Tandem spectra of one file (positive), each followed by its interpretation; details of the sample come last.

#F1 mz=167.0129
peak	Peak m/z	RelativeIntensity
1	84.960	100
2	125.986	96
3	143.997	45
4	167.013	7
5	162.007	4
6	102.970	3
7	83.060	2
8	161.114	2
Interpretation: Likely inorganic or metal-containing ion. RT = 2243 s

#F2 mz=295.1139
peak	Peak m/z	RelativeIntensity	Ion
1	259.092	100	C10H15N2O6+ (2 H2O lost)
2	211.071	37	C9H11N2O4+ (CH8O4 lost)
3	204.879	30
4	284.066	17
5	258.256	6
6	258.196	6
7	204.964	5
8	204.795	5
9	259.002	5
10	144.143	5
11	274.246	5
12	120.144	5
13	111.953	4
14	251.744	4
15	206.013	4
16	86.107	4
17	219.209	4
18	249.882	4
19	92.955	4
20	126.029	4
21	160.960	4
22	187.153	4
Interpretation: Ion formula probably C10H19N2O8+. A better scan would help confirm this. RT = 2257 s

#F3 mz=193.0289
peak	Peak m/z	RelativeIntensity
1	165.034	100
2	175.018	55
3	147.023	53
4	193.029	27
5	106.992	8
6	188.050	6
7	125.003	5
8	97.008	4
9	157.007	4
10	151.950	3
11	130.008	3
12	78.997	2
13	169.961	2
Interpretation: Mass differences fit H2O to 175.018, CO to 165.034, CH2O2 to 147.023. RT = 2272 s

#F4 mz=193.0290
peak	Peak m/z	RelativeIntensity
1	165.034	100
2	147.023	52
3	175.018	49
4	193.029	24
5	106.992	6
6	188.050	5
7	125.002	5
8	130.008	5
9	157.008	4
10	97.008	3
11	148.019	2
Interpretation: Mass differences fit H2O to 175.018, CO to 165.034, CH2O2 to 147.023. RT = 2308 s

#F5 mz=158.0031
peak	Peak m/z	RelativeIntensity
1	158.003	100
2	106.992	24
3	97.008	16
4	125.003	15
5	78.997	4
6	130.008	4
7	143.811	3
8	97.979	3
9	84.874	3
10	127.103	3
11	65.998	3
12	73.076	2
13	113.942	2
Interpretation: Mass differences fit CO to 130.008. RT = 2334 s

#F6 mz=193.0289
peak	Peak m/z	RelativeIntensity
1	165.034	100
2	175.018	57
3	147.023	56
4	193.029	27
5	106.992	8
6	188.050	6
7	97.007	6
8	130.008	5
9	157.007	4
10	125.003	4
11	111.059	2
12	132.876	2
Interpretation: Mass differences fit H2O to 175.018, CO to 165.034, CH2O2 to 147.023. RT = 2339 s

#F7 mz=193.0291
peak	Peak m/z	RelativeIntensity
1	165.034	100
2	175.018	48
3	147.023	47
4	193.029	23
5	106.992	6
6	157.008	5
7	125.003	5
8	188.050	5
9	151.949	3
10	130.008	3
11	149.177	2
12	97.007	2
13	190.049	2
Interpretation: Mass differences fit H2O to 175.018, CO to 165.034, CH2O2 to 147.023. RT = 2365 s

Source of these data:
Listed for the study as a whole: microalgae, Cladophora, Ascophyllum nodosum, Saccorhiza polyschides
Acquired on: LTQ Orbitrap
Sample: strain: CCAP 11-88; extract: ethyl acetate; material: microalgal culture extract
Dataset: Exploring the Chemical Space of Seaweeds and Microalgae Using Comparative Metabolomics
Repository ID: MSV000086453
